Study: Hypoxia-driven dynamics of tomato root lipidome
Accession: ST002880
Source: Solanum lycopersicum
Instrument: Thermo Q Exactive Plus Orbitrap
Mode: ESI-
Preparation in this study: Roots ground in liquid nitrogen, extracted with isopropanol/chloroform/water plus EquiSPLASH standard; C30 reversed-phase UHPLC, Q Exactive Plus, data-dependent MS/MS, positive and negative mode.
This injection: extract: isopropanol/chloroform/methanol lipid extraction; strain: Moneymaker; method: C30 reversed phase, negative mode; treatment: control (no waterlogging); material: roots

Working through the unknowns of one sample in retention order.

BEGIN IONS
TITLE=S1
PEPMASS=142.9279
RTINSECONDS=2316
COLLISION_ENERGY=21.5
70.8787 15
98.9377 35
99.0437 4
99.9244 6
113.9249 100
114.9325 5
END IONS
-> Likely inorganic or metal-containing ion.

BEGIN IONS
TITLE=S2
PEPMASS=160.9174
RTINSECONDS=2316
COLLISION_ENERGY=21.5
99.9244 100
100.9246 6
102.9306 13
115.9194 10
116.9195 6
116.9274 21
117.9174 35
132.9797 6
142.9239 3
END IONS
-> Likely inorganic or metal-containing ion. The spectrum may be mixed.

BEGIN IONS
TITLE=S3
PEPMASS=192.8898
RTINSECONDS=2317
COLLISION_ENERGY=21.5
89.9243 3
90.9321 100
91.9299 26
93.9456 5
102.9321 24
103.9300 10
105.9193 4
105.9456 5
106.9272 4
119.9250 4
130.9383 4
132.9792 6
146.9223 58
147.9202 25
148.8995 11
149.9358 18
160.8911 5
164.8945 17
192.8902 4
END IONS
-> Likely inorganic or metal-containing ion. The spectrum may be mixed.

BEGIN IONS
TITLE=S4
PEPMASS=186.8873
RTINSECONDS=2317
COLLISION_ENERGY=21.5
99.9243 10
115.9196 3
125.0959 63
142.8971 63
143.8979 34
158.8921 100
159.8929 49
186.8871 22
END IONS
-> Likely inorganic or metal-containing ion. The spectrum may be mixed.

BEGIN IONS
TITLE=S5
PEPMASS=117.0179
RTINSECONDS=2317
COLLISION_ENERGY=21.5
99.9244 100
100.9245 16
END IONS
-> Likely inorganic or metal-containing ion. This scan alone may not settle the call. The spectrum may be mixed.

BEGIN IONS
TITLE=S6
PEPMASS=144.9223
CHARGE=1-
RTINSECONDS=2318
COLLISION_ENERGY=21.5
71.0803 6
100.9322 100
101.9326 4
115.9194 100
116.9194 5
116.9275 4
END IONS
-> Likely inorganic or metal-containing ion.

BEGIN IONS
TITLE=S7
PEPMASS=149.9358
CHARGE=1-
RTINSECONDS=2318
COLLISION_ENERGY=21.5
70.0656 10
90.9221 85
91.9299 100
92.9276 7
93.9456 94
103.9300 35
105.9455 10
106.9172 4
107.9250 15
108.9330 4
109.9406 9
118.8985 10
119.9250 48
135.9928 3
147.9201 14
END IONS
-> Likely inorganic or metal-containing ion.

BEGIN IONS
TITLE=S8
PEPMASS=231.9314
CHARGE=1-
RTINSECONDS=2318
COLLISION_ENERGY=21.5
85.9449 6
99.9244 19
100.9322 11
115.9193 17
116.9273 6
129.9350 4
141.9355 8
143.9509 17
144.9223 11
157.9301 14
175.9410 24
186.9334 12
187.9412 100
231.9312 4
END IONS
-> Likely inorganic or metal-containing ion.

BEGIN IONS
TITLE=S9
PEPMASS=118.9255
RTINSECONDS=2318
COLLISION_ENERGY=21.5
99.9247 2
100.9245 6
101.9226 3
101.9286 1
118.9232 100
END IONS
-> Likely inorganic or metal-containing ion.

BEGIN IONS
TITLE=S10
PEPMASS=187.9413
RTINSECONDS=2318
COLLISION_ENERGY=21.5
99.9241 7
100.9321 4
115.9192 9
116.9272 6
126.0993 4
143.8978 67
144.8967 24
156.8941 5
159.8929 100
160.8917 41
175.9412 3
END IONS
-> Likely inorganic or metal-containing ion. The spectrum may be mixed.

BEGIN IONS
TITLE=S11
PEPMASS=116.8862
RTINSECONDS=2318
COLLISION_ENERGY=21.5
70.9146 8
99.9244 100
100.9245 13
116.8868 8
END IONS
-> Likely inorganic or metal-containing ion. This scan alone may not settle the call. The spectrum may be mixed.

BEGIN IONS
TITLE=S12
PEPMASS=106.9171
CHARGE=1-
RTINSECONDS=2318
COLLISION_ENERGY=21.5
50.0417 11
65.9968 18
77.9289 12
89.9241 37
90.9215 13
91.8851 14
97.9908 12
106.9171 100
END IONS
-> Likely inorganic or metal-containing ion. This scan alone may not settle the call.

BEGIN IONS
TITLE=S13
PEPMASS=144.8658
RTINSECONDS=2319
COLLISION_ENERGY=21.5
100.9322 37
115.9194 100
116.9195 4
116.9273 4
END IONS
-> Likely inorganic or metal-containing ion. The spectrum may be mixed.

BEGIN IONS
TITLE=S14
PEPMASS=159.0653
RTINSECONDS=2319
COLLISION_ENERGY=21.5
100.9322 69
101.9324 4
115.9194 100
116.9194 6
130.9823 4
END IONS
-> Likely inorganic or metal-containing ion. The spectrum may be mixed.

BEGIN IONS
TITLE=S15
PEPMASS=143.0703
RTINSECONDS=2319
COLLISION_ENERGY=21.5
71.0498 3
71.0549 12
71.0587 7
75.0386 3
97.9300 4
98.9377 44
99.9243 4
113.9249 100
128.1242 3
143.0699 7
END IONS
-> Likely inorganic or metal-containing ion. The spectrum may be mixed.
